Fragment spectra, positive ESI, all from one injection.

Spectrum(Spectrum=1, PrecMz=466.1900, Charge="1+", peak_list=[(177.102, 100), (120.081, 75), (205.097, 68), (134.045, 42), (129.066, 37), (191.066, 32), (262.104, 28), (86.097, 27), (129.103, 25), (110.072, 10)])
Low-mass fragments fit 129.103 C6H13N2O+, 129.066 C5H9N2O2+, 120.081 C8H10N+, 110.072 C5H8N3+, 86.097 C5H12N+. Formula: undetermined. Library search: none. Retention 0.8 min.

Spectrum(Spectrum=2, PrecMz=332.2177, Charge="1+", peak_list=[(86.097, 100, "C5H12N+"), (72.081, 20, "C4H10N+"), (84.081, 16, "C5H10N+"), (199.181, 16, "C11H23N2O+ (loss of C4H7NO4)"), (70.065, 14, "C4H8N+"), (185.165, 14, "C10H21N2O+ (loss of C5H9NO4)"), (129.102, 13, "C6H13N2O+"), (120.081, 10, "C8H10N+"), (84.045, 8, "C4H6NO+"), (147.113, 7, "C6H15N2O2+ (loss of C9H15NO3)")])
C15H30N3O5+; most likely C15H29N3O5 as [M+H]+. No structure assigned. Likely class: Polypeptides. Estimated probability 0.95. Retention 0.8 min.
Candidates for C15H29N3O5 [M+H]+, with the chance of each: Ile-Ile-Ser, CCC(C)C(N)C(=O)NC(C(=O)NC(CO)C(=O)O)C(C)CC 0.09; Ile-Leu-Ser, CCC(C)C(N)C(=O)NC(CC(C)C)C(=O)NC(CO)C(=O)O 0.08; Leu-Ile-Ser, CCC(C)C(NC(=O)C(N)CC(C)C)C(=O)NC(CO)C(=O)O 0.07; Leu-Leu-Ser, CC(C)CC(N)C(=O)NC(CC(C)C)C(=O)NC(CO)C(=O)O 0.05; not listed 0.71

Spectrum(Spectrum=3, PrecMz=343.1868, Charge="1+", peak_list=[(343.188, 100, "precursor"), (284.139, 65, "C16H18N3O2+ (loss of CH5N3)"), (155.081, 31, "C7H11N2O2+ (loss of C10H12N4)"), (70.065, 31, "C4H8N+"), (130.065, 29, "C9H8N+"), (86.096, 24, "C5H12N+"), (326.162, 18, "C17H20N5O2+ (loss of NH3)"), (153.066, 11, "C7H9N2O2+ (loss of C10H14N4)"), (84.081, 10, "C5H10N+"), (283.155, 9, "C16H19N4O+ (loss of CH4N2O)")])
[M+H]+ of C17H22N6O2; a weak lead is NC(N)=NCCCC1NC(=O)C(Cc2c[nH]c3ccccc23)NC1=O or something close to it. Likely class: Indoles and derivatives. Estimated probability 0.53. Retention 0.8 min.
Candidates for C17H22N6O2 [M+H]+, with the chance of each: NC(N)=NCCCC1NC(=O)C(Cc2c[nH]c3ccccc23)NC1=O 0.53; not listed 0.47

Spectrum(Spectrum=4, PrecMz=334.1970, Charge="1+", peak_list=[(130.086, 100, "C6H12NO2+"), (86.097, 54, "C5H12N+"), (175.107, 52, "C7H15N2O3+ (loss of C7H13NO3)"), (203.103, 49, "C8H15N2O4+ (loss of C6H13NO2)"), (74.060, 39, "C3H8NO+"), (272.161, 28, "C12H22N3O4+ (loss of C2H6O2)"), (72.081, 28, "C4H10N+"), (70.066, 28, "C4H8N+"), (159.091, 27, "C10H11N2+ (loss of C4H17NO6)"), (157.097, 27, "C7H13N2O2+ (loss of C7H15NO4)")])
[M+H]+ of C14H27N3O6; a weak lead is Thr-Thr-Leu, CC(C)CC(NC(=O)C(NC(=O)C(N)C(C)O)C(C)O)C(=O)O or something close to it. Likely class: Polypeptides. Estimated probability 0.51. Retention 0.9 min.
Candidates for C14H27N3O6 [M+H]+, with the chance of each: Thr-Thr-Leu, CC(C)CC(NC(=O)C(NC(=O)C(N)C(C)O)C(C)O)C(=O)O 0.15; Thr-Thr-Ile, CCC(C)C(NC(=O)C(NC(=O)C(N)C(C)O)C(C)O)C(=O)O 0.11; not listed 0.74

Spectrum(Spectrum=5, PrecMz=417.2467, Charge="1+", peak_list=[(86.096, 100, "C5H12N+"), (72.081, 46, "C4H10N+"), (417.245, 42, "precursor"), (175.120, 34, "C6H15N4O2+"), (70.065, 29, "C4H8N+"), (129.103, 19, "C6H13N2O+"), (84.081, 19, "C5H10N+"), (130.087, 8, "C6H12NO2+"), (102.055, 8, "C4H8NO2+"), (116.071, 8, "C5H10NO2+")])
C17H33N6O6+; most likely C17H32N6O6 as [M+H]+. No structure assigned. Likely class: Polypeptides. Estimated probability 0.96. Retention 1.0 min.
Candidates for C17H32N6O6 [M+H]+, with the chance of each: glutamylisoleucylarginine, CCC(C)C(NC(=O)C(N)CCC(=O)O)C(=O)NC(CCCN=C(N)N)C(=O)O 0.30; glutamylleucylarginine, CC(C)CC(NC(=O)C(N)CCC(=O)O)C(=O)NC(CCCN=C(N)N)C(=O)O 0.03; not listed 0.67

Spectrum(Spectrum=6, PrecMz=362.1925, Charge="1+", peak_list=[(203.103, 100, "C8H15N2O4+ (loss of C7H13NO3)"), (231.098, 67, "C9H15N2O5+ (loss of C6H13NO2)"), (140.071, 54, "C7H10NO2+"), (86.097, 44, "C5H12N+"), (129.102, 39, "C6H13N2O+"), (74.060, 33, "C3H8NO+"), (70.065, 32, "C4H8N+"), (84.081, 28, "C5H10N+"), (168.066, 26, "C8H10NO3+ (loss of C7H18N2O4)"), (102.055, 22, "C4H8NO2+")])
[M+H]+ of C15H27N3O7; a weak lead is Thr-Glu-Ile, CCC(C)C(NC(=O)C(CCC(=O)O)NC(=O)C(N)C(C)O)C(=O)O or something close to it. Likely class: Polypeptides. Estimated probability 0.51. Retention 1.0 min.
Candidates for C15H27N3O7 [M+H]+, with the chance of each: Thr-Glu-Leu, CC(C)CC(NC(=O)C(CCC(=O)O)NC(=O)C(N)C(C)O)C(=O)O 0.25; Thr-Glu-Ile, CCC(C)C(NC(=O)C(CCC(=O)O)NC(=O)C(N)C(C)O)C(=O)O 0.09; not listed 0.66

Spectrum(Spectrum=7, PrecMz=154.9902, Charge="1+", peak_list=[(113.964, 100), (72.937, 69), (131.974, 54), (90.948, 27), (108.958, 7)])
Likely inorganic or metal-containing ion. Estimated probability 0.80. Retention 1.2 min.

Spectrum(Spectrum=8, PrecMz=395.2298, Charge="1+", peak_list=[(120.081, 100, "C8H10N+"), (86.097, 52, "C5H12N+"), (84.081, 45, "C5H10N+"), (147.113, 40, "C6H15N2O2+"), (129.102, 38, "C6H13N2O+"), (72.081, 36, "C4H10N+"), (130.086, 35, "C6H12NO2+"), (176.107, 26, "C11H14NO+"), (395.230, 20, "precursor"), (248.160, 20, "C10H22N3O4+ (loss of C9H9NO)")])
C19H31N4O5+; most likely C19H30N4O5 as [M+H]+. No structure assigned. Likely class: Polypeptides. Estimated probability 0.89. Retention 1.2 min.
Candidates for C19H30N4O5 [M+H]+, with the chance of each: FTK, CC(O)C(NC(=O)C(N)Cc1ccccc1)C(=O)NC(CCCCN)C(=O)O 0.11; threonylphenylalanyllysine, CC(O)C(N)C(=O)NC(Cc1ccccc1)C(=O)NC(CCCCN)C(=O)O 0.05; not listed 0.84

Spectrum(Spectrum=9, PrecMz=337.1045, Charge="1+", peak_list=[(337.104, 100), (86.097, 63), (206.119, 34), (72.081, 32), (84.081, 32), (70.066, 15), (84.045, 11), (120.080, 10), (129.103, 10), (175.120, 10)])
Low-mass fragments fit 129.103 C6H13N2O+, 120.080 C8H10N+, 86.097 C5H12N+, 84.081 C5H10N+, 84.045 C4H6NO+, 72.081 C4H10N+, 70.066 C4H8N+. Formula: undetermined. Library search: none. Retention 1.2 min.

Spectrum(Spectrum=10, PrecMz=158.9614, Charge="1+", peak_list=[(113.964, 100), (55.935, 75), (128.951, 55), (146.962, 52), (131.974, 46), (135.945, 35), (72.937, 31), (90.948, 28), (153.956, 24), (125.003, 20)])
Likely inorganic or metal-containing ion. Estimated probability 0.80. Retention 1.3 min.

Spectrum(Spectrum=11, PrecMz=517.2986, Charge="1+", peak_list=[(86.097, 100, "C5H12N+"), (254.150, 28, "C12H20N3O3+"), (147.077, 28, "C5H11N2O3+"), (72.081, 17, "C4H10N+"), (130.050, 9, "C5H8NO3+"), (246.145, 9, "C10H20N3O4+"), (272.162, 8, "C12H22N3O4+"), (70.065, 6, "C4H8N+"), (204.133, 6), (313.812, 5)])
Tentative composition C22H41N6O8+. Likely class: Carboxylic acids and derivatives. Estimated probability 0.73. Retention 1.4 min.

Spectrum(Spectrum=12, PrecMz=346.2341, Charge="1+", peak_list=[(86.097, 100, "C5H12N+"), (199.181, 34, "C11H23N2O+ (loss of C5H9NO4)"), (120.081, 10, "C8H10N+"), (227.176, 10, "C12H23N2O2+ (loss of C4H9NO3)"), (215.140, 6, "C10H19N2O3+ (loss of C6H13NO2)"), (84.081, 5, "C5H10N+"), (233.150, 5, "C10H21N2O4+ (loss of C6H11NO)"), (72.081, 5, "C4H10N+"), (129.102, 4, "C6H13N2O+")])
[M+H]+ of C16H31N3O5; a weak lead is Leu-Leu-Thr, CC(C)CC(N)C(=O)NC(CC(C)C)C(=O)NC(C(=O)O)C(C)O or something close to it. Likely class: Polypeptides. Estimated probability 0.51. Retention 1.4 min.

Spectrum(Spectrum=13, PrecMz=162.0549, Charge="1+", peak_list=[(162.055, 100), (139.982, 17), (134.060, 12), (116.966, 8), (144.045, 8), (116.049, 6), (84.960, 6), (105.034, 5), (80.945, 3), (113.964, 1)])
C9H8NO2+; most likely C9H7NO2 as [M+H]+. No structure assigned. Retention 1.4 min.

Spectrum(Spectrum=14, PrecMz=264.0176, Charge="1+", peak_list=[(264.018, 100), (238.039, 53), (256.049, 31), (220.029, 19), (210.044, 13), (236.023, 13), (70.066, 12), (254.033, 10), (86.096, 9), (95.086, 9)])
Losses from the precursor: CO to 236.023, CO2 to 220.029. Low-mass fragments fit 70.066 C4H8N+. Formula: undetermined. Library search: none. Retention 1.5 min.

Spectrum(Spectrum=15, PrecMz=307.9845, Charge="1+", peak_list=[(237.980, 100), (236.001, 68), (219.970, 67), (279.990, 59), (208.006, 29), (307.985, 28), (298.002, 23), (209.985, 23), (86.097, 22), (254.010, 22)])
Reads as iron adduct ion (FeC11H10NO6+). Estimated probability 0.86. Retention 1.5 min.

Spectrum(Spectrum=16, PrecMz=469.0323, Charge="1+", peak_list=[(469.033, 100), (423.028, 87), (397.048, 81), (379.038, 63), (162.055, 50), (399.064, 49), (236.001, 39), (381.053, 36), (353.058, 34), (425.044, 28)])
Losses from the precursor: CO2 to 425.044, CH2O2 to 423.028. Formula: undetermined. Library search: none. Retention 1.5 min.

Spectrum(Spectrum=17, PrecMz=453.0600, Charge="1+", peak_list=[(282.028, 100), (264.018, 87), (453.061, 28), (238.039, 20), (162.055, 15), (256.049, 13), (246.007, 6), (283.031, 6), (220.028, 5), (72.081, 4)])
Tentative formulas, best first: C18H17N2O10S+ (94% of fragment height). Top candidate: [M+H]+ of C18H16N2O10S. Under C18H17N2O10S+: fragments: 282.028 C8H12NO8S+, 264.018 C8H10NO7S+, 246.007 C8H8NO6S+, 220.028 C7H10NO5S+, 162.055 C9H8NO2+, 72.081 C4H10N+. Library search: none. Retention 1.5 min.

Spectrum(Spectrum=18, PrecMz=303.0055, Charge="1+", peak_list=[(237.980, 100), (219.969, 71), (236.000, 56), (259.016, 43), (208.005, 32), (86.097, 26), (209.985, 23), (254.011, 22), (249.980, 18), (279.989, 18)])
Reads as iron adduct ion (FeC12H11N2O4+). Estimated probability 0.75. Retention 1.5 min.

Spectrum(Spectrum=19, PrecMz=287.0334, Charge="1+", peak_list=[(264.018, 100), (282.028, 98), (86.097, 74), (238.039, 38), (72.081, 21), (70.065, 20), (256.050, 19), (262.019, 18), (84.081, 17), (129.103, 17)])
Low-mass fragments fit 86.097 C5H12N+, 84.081 C5H10N+, 72.081 C4H10N+, 70.065 C4H8N+. Formula: undetermined. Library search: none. Retention 1.5 min.

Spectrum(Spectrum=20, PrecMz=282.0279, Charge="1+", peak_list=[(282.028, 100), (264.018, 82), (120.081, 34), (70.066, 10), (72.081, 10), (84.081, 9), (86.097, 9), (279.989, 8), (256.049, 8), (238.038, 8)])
Losses from the precursor: H2O to 264.018. Tentative formulas, best first: C8H12NO8S+ (66% of fragment height). Top candidate: [M+H]+ of C8H11NO8S. Under C8H12NO8S+: fragment formulas: 264.018 C8H10NO7S+, 238.038 C7H12NO6S+, 86.097 C5H12N+, 84.081 C5H10N+, 72.081 C4H10N+, 70.066 C4H8N+. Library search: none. Retention 1.6 min.

Spectrum(Spectrum=21, PrecMz=319.1514, Charge="1+", peak_list=[(277.130, 100, "C13H17N4O3+ (loss of CH2N2)"), (319.152, 76, "precursor"), (302.125, 57, "C14H16N5O3+ (loss of NH3)"), (250.988, 33), (86.097, 24, "C5H12N+"), (259.119, 23, "C13H15N4O2+ (loss of CH4N2O)"), (84.081, 16, "C5H10N+"), (232.978, 16), (278.982, 14), (175.119, 7, "C6H15N4O2+ (loss of C8H4N2O)")])
Tentative composition C14H19N6O3+. A better scan would help confirm this. Estimated probability 0.75. Retention 1.6 min.

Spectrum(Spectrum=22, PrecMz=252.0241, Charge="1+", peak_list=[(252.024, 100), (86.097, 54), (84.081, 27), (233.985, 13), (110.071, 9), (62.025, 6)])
Tentative formulas, best first: C5H12NNaO7P+ (58% of fragment height). Top candidate: [M+Na]+ of C5H12NO7P. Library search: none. Retention 1.6 min.

Spectrum(Spectrum=23, PrecMz=360.2133, Charge="1+", peak_list=[(86.097, 100, "C5H12N+"), (118.087, 54, "C5H12NO2+"), (215.139, 45, "C10H19N2O3+ (loss of C6H11NO3)"), (72.081, 42, "C4H10N+"), (197.128, 42, "C10H17N2O2+ (loss of C6H13NO4)"), (162.055, 25, "C9H8NO2+ (loss of C7H22N2O4)"), (129.066, 23, "C5H9N2O2+"), (175.119, 23), (313.951, 20), (70.066, 18, "C4H8N+")])
C16H30N3O6+; most likely C16H29N3O6 as [M+H]+. No structure assigned. A better scan would help confirm this. Estimated probability 0.87. Retention 1.7 min.
Candidates for C16H29N3O6 [M+H]+, with the chance of each: Glu-Ile-Val, CCC(C)C(NC(=O)C(N)CCC(=O)O)C(=O)NC(C(=O)O)C(C)C 0.28; Glu-Leu-Val, CC(C)CC(NC(=O)C(N)CCC(=O)O)C(=O)NC(C(=O)O)C(C)C 0.07; not listed 0.65

Spectrum(Spectrum=24, PrecMz=374.2300, Charge="1+", peak_list=[(86.097, 100, "C5H12N+"), (199.181, 40, "C11H23N2O+ (loss of C6H9NO5)"), (70.065, 22, "C4H8N+"), (84.081, 17, "C5H10N+"), (227.176, 14, "C12H23N2O2+ (loss of C5H9NO4)"), (147.113, 13, "C6H15N2O2+"), (110.071, 13, "C5H8N3+"), (72.081, 10, "C4H10N+"), (129.102, 9, "C6H13N2O+"), (130.086, 9, "C6H12NO2+")])
[M+H]+ of C17H31N3O6; a weak lead is Ile-Ile-Glu, CCC(C)C(N)C(=O)NC(C(=O)NC(CCC(=O)O)C(=O)O)C(C)CC or something close to it. Estimated probability 0.51. Retention 1.7 min.
Candidates for C17H31N3O6 [M+H]+, with the chance of each: Ile-Ile-Glu, CCC(C)C(N)C(=O)NC(C(=O)NC(CCC(=O)O)C(=O)O)C(C)CC 0.16; Leu-Leu-Glu, CC(C)CC(N)C(=O)NC(CC(C)C)C(=O)NC(CCC(=O)O)C(=O)O 0.10; Ile-Leu-Glu, CCC(C)C(N)C(=O)NC(CC(C)C)C(=O)NC(CCC(=O)O)C(=O)O 0.07; Leu-Ile-Glu, CCC(C)C(NC(=O)C(N)CC(C)C)C(=O)NC(CCC(=O)O)C(=O)O 0.05; not listed 0.62

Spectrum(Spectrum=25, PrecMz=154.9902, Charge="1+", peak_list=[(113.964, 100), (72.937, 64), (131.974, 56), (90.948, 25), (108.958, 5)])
Likely inorganic or metal-containing ion. Estimated probability 0.80. Retention 1.7 min.

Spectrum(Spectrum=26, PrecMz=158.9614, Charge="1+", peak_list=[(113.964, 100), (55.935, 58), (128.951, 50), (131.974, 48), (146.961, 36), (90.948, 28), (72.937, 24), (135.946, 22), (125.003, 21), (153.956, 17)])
Likely inorganic or metal-containing ion. Estimated probability 0.80. Retention 1.8 min.

Spectrum(Spectrum=27, PrecMz=428.2622, Charge="1+", peak_list=[(428.261, 100, "precursor"), (70.065, 58, "C4H8N+"), (72.081, 51, "C4H10N+"), (116.071, 27, "C5H10NO2+"), (331.209, 21, "C13H27N6O4+ (loss of C5H7NO)"), (112.087, 18, "C5H10N3+"), (86.096, 16, "C5H12N+"), (157.097, 16, "C7H13N2O2+"), (115.087, 15, "C5H11N2O+"), (313.197, 15)])
C18H34N7O5+; most likely C18H33N7O5 as [M+H]+. No structure assigned. Estimated probability 0.81. Retention 1.8 min.
Candidates for C18H33N7O5 [M+H]+, with the chance of each: CC(C)C(N)C(=O)NCC(=O)NC(CCCNC(=N)N)C(=O)N1CCCC1C(=O)O (in silico) 0.10; not listed 0.90

Spectrum(Spectrum=28, PrecMz=272.1716, Charge="1+", peak_list=[(86.097, 100, "C5H12N+ (loss of C6H10N4O3)"), (70.065, 55, "C4H8N+"), (272.171, 50, "precursor"), (175.119, 45, "C6H15N4O2+ (loss of C5H7NO)"), (84.081, 31, "C5H10N+ (loss of C6H12N4O3)"), (72.081, 25, "C4H10N+"), (130.087, 19, "C6H12NO2+ (loss of C5H10N4O)"), (147.114, 17, "C6H15N2O2+ (loss of C5H7N3O)"), (110.071, 10, "C5H8N3+ (loss of C6H14N2O3)"), (156.077, 7, "C6H10N3O2+ (loss of C5H12N2O)")])
[M+H]+ of C11H21N5O3; a weak lead is Prolylarginine, N=C(N)NCCCC(NC(=O)C1CCCN1)C(=O)O or something close to it. Likely class: Carboxylic acids and derivatives. A better scan would help confirm this. Estimated probability 0.58. Retention 1.9 min.
Candidates for C11H21N5O3 [M+H]+, with the chance of each: Prolylarginine, N=C(N)NCCCC(NC(=O)C1CCCN1)C(=O)O 0.58; not listed 0.42

Spectrum(Spectrum=29, PrecMz=464.2177, Charge="1+", peak_list=[(86.097, 100, "C5H12N+"), (297.156, 18, "C13H21N4O4+ (loss of C5H13NO3S)"), (202.082, 17, "C7H12N3O4+"), (174.087, 16, "C6H12N3O3+"), (315.166, 12, "C13H23N4O5+ (loss of C5H11NO2S)"), (184.072, 12, "C7H10N3O3+"), (263.142, 11, "C11H23N2O3S+"), (150.058, 10, "C5H12NO2S+"), (173.129, 10, "C8H17N2O2+"), (157.061, 9, "C6H9N2O3+")])
C18H34N5O7S+; most likely C18H33N5O7S as [M+H]+. No structure assigned. Likely class: Polypeptides. Estimated probability 0.85. Retention 2.0 min.
Candidates for C18H33N5O7S [M+H]+, with the chance of each: CCC(C)C(NC(=O)C(CO)NC(=O)C(N)CC(N)=O)C(=O)NC(CCSC)C(=O)O (in silico) 0.10; CSCCC(NC(=O)C(CC(C)C)NC(=O)C(CO)NC(=O)C(N)CC(N)=O)C(=O)O (in silico) 0.06; not listed 0.84

Spectrum(Spectrum=30, PrecMz=318.2021, Charge="1+", peak_list=[(159.113, 100, "C7H15N2O2+ (loss of C7H13NO3)"), (86.097, 33, "C5H12N+"), (173.129, 24, "C8H17N2O2+ (loss of C6H11NO3)"), (187.108, 23, "C8H15N2O3+ (loss of C6H13NO2)"), (72.081, 23, "C4H10N+"), (84.081, 19, "C5H10N+"), (129.102, 15, "C6H13N2O+ (loss of C8H15NO4)"), (120.081, 12, "C8H10N+ (loss of C6H18N2O5)"), (87.055, 10, "C3H7N2O+"), (60.045, 10, "C2H6NO+")])
[M+H]+ of C14H27N3O5; a weak lead is Ser-Val-Leu, CC(C)CC(NC(=O)C(NC(=O)C(N)CO)C(C)C)C(=O)O or something close to it. Likely class: Carboxylic acids and derivatives. Estimated probability 0.51. Retention 2.0 min.
Candidates for C14H27N3O5 [M+H]+, with the chance of each: Ser-Val-Ile, CCC(C)C(NC(=O)C(NC(=O)C(N)CO)C(C)C)C(=O)O 0.20; Ser-Val-Leu, CC(C)CC(NC(=O)C(NC(=O)C(N)CO)C(C)C)C(=O)O 0.15; Ser-Leu-Val, CC(C)CC(NC(=O)C(N)CO)C(=O)NC(C(=O)O)C(C)C 0.07; not listed 0.58

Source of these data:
Organism or sample type: Mus musculus
Instrument: Q Exactive
Extract: methanol-water (1:1)
Method: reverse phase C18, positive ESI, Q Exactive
Material: colon
Title: ABX 3D Mouse Plates 1-16
Tags: 3DMouse
